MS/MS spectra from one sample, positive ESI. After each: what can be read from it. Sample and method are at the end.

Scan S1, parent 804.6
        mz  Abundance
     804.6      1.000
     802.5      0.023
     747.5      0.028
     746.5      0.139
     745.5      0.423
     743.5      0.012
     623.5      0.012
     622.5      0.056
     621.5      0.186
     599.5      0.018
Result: A weak lead: PC 36:4, C44H80NO8P, [M+Na]+. It comes off at 676 s.

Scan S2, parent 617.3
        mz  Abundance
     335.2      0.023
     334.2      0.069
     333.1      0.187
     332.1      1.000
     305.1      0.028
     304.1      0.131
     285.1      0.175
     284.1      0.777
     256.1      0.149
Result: Likely formula C36H36N6O4 ([M+H]+, ion C36H37N6O4+). It comes off at 285 s.
Candidates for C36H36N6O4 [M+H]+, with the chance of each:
CC(C)C1NC(=O)C2CC3(C45CC6C(=O)NC(Cc7ccccc7)C(=O)N6C4Nc4ccccc45)c4ccccc4NC3N2C1=O (0.43)
CCCC1NC(=O)C2CC3(C45CC6C(=O)NC(Cc7ccccc7)C(=O)N6C4Nc4ccccc45)c4ccccc4NC3N2C1=O (0.28)
not listed (0.29)

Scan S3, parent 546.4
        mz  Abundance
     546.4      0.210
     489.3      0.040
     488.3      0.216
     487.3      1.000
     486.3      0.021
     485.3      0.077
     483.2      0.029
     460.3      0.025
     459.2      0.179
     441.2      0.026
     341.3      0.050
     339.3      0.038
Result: A weak lead: LPC 18:0, C26H54NO7P, [M+Na]+. It comes off at 468 s.

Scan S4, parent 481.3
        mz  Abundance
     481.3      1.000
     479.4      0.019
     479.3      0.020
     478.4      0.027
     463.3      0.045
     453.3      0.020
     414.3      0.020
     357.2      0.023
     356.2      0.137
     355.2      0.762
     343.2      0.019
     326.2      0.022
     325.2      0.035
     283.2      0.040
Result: Likely formula C28H42O5 ([M+Na]+, ion C28H42NaO5+). It comes off at 659 s.
Candidates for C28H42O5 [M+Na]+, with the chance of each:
Chaxine B, CC(C)C(C)C=CC(C)C1CCC2C(=CC(=O)OC3(C)CCC(O)CC3=O)C(=O)CCC21C (0.30)
CC(C)C(C)C=CC(C)C1CCC2C(=CC(=O)OC3CCC(C)(O)C(=O)C3)C(=O)CCC21C (0.03)
not listed (0.67)

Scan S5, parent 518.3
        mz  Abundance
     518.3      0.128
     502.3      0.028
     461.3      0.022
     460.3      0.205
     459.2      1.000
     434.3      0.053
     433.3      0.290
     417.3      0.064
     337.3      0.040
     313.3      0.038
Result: Likely the lipid LPC 16:0 (C24H50NO7P, [M+Na]+). It comes off at 406 s.

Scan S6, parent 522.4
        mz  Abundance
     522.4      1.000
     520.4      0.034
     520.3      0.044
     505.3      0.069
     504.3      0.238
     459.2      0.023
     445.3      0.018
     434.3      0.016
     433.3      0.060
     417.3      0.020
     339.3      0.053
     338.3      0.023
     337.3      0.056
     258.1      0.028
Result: Ion formula probably C26H53NO7P+. It comes off at 428 s.

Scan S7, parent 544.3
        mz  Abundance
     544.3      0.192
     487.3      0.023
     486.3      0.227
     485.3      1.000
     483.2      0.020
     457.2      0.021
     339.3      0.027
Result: A weak lead: LPC 18:1, C26H52NO7P, [M+Na]+. It comes off at 421 s.

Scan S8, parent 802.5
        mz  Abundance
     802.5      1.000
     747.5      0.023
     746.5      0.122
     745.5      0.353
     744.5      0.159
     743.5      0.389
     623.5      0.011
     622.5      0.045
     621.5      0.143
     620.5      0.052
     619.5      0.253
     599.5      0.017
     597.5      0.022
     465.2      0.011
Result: Ion formula C44H78NNaO8P+; adduct and structure open. It comes off at 463 s.

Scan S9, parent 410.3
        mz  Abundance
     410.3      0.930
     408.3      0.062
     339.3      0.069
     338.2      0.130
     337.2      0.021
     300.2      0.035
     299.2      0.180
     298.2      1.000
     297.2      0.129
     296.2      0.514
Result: Ion formula probably C28H44NO+. It comes off at 645 s.

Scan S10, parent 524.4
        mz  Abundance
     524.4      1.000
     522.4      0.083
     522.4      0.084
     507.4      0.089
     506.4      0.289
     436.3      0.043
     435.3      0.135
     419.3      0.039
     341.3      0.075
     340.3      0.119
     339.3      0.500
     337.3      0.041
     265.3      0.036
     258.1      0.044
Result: Ion formula probably C26H55NO7P+. It comes off at 467 s.

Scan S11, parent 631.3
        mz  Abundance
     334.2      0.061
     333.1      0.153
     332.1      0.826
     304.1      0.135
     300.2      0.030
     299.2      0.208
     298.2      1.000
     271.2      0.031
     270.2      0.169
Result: Ion formula probably C37H39N6O4+. It comes off at 314 s.

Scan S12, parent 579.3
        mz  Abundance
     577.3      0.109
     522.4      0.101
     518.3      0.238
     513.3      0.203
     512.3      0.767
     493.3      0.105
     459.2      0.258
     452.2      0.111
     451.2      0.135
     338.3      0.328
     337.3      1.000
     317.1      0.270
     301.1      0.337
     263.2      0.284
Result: A weak lead: LPI 18:2, C27H49O12P, [M+H-H2O]+. It comes off at 418 s.

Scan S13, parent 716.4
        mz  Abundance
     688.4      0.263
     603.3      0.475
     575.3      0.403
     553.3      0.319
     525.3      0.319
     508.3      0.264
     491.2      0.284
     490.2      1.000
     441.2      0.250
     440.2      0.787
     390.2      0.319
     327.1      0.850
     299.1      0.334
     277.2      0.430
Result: Ion formula probably C39H50N5O8+. It comes off at 277 s.
Candidates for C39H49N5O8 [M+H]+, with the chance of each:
CCC(C)C1NC(=O)C(CC(C)C)NC(=O)C(Cc2ccc(O)cc2)NC(=O)C(Cc2ccc(O)cc2)NC(=O)C(Cc2ccc(O)cc2)NC1=O (in silico) (0.09)
CCC(C)C1NC(=O)C(Cc2ccc(O)cc2)NC(=O)C(Cc2ccc(O)cc2)NC(=O)C(CC(C)C)NC(=O)C(Cc2ccc(O)cc2)NC1=O (in silico) (0.05)
not listed (0.86)

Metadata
Species: Fungus (unidentified, possibly Aspergillus)
Setting: brine lake
Tags: Aspergillus
